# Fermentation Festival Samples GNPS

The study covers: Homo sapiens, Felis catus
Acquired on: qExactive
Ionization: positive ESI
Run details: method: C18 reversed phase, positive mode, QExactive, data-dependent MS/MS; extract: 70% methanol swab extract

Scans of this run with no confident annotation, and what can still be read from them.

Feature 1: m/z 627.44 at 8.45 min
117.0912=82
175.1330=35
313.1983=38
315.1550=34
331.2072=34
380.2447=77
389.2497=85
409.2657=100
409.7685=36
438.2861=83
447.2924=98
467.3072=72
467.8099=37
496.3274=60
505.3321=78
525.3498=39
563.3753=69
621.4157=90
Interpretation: Low-mass fragments fit 117.0912 C6H13O2+.

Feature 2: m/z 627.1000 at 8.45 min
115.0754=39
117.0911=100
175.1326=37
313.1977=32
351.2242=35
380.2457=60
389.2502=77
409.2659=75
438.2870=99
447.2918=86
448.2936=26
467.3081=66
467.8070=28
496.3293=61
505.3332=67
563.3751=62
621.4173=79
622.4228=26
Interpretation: Low-mass fragments fit 117.0911 C6H13O2+, 115.0754 C6H11O2+.

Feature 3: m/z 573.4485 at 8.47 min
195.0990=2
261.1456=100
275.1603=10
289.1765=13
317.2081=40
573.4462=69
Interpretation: Not annotated.

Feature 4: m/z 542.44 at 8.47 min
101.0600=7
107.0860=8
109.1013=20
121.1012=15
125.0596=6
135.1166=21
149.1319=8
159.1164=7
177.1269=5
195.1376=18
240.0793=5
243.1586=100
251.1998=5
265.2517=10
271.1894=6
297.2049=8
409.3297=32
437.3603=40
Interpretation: Low-mass fragments fit 149.1319 C11H17+, 135.1166 C10H15+, 109.1013 C8H13+.

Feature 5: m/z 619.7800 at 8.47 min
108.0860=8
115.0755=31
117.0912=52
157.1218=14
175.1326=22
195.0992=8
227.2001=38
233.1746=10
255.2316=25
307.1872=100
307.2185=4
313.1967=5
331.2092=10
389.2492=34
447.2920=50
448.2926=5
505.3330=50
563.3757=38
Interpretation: Low-mass fragments fit 117.0912 C6H13O2+, 115.0755 C6H11O2+.

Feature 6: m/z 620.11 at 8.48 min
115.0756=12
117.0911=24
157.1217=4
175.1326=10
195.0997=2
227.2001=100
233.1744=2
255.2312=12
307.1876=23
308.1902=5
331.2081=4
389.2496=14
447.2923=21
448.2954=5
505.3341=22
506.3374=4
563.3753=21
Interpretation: Low-mass fragments fit 117.0911 C6H13O2+, 115.0756 C6H11O2+.

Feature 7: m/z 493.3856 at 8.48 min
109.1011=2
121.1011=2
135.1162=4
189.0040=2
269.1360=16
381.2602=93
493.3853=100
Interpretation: Unknown.

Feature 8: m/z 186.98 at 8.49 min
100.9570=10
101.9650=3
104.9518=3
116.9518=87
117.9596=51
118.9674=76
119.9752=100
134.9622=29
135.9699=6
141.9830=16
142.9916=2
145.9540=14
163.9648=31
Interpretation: Reads as inorganic or metal-containing ion.

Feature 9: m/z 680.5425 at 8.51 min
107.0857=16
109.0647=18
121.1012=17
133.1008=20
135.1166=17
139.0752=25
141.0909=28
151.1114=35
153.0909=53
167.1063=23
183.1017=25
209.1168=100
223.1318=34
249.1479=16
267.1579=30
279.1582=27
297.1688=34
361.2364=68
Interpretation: Low-mass fragments fit 151.1114 C10H15O+, 141.0909 C8H13O2+, 133.1008 C10H13+.

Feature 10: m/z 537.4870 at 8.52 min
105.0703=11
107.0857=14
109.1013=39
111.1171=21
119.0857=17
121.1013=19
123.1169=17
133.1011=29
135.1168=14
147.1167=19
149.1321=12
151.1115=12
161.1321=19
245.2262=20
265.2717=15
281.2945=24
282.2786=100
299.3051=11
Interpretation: Low-mass fragments fit 133.1011 C10H13+, 111.1171 C8H15+, 109.1013 C8H13+.

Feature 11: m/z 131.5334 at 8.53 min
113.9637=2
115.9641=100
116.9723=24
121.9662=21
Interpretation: Reads as inorganic or metal-containing ion.

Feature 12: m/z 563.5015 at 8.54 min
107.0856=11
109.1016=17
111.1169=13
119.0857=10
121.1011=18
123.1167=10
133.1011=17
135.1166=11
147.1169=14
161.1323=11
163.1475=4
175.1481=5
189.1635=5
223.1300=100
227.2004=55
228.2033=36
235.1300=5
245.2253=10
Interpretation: Low-mass fragments fit 147.1169 C11H15+, 133.1011 C10H13+, 109.1016 C8H13+.

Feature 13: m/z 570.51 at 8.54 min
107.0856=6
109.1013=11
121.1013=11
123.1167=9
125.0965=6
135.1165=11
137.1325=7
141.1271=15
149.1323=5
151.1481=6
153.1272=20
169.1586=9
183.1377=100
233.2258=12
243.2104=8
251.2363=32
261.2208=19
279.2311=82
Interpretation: Low-mass fragments fit 153.1272 C10H17O+, 141.1271 C9H17O+, 109.1013 C8H13+.

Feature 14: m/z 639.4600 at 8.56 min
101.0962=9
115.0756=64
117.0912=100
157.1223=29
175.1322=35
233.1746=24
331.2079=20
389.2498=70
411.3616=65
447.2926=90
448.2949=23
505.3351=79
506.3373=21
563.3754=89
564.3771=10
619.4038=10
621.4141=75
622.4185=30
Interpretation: Low-mass fragments fit 157.1223 C9H17O2+, 117.0912 C6H13O2+, 115.0756 C6H11O2+.

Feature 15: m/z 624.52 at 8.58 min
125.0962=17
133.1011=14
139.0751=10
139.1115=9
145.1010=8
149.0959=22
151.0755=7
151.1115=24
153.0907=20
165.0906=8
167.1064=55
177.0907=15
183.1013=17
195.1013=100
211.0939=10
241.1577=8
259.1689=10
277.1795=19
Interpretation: Low-mass fragments fit 151.1115 C10H15O+, 149.0959 C10H13O+, 125.0962 C8H13O+.

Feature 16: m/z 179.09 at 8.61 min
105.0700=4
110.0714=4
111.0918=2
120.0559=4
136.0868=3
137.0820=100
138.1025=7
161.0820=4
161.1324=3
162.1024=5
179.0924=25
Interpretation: Low-mass fragments fit 137.0820 C6H9N4+.

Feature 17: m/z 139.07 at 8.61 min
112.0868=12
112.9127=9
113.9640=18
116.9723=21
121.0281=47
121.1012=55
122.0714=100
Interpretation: Unassigned.

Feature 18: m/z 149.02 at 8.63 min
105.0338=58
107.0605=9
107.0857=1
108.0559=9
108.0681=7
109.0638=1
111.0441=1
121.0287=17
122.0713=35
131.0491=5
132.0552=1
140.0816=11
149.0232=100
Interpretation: No annotation.

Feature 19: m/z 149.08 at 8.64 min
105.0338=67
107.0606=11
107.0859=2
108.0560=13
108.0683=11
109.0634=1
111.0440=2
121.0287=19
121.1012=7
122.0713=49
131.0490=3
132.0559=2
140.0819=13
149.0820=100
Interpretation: Not annotated.

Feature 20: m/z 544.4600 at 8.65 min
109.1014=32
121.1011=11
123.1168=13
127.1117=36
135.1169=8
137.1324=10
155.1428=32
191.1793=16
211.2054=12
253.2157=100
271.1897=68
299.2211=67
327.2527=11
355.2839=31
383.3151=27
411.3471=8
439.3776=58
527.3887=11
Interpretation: Low-mass fragments fit 155.1428 C10H19O+, 127.1117 C8H15O+, 109.1014 C8H13+.

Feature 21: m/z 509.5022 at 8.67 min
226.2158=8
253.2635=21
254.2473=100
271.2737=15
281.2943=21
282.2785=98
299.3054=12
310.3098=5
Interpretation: Unassigned.

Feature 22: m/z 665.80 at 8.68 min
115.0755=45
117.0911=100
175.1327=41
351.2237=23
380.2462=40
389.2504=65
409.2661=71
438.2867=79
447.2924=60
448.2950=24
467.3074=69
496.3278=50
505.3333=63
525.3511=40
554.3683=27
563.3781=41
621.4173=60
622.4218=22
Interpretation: Low-mass fragments fit 117.0911 C6H13O2+, 115.0755 C6H11O2+.

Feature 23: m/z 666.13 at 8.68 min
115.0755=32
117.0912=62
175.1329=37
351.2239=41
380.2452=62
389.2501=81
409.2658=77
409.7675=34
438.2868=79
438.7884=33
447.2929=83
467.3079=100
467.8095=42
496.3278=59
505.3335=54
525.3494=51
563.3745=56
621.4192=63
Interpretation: Low-mass fragments fit 117.0912 C6H13O2+, 115.0755 C6H11O2+.

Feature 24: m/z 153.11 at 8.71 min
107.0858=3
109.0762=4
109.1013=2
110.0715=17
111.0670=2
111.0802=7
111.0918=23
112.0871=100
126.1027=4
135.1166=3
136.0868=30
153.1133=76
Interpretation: Unassigned.

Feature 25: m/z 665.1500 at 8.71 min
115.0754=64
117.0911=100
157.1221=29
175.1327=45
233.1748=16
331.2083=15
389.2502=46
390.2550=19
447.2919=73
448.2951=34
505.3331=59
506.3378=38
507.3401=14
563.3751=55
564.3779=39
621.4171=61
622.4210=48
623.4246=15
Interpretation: Low-mass fragments fit 157.1221 C9H17O2+, 117.0911 C6H13O2+, 115.0754 C6H11O2+.
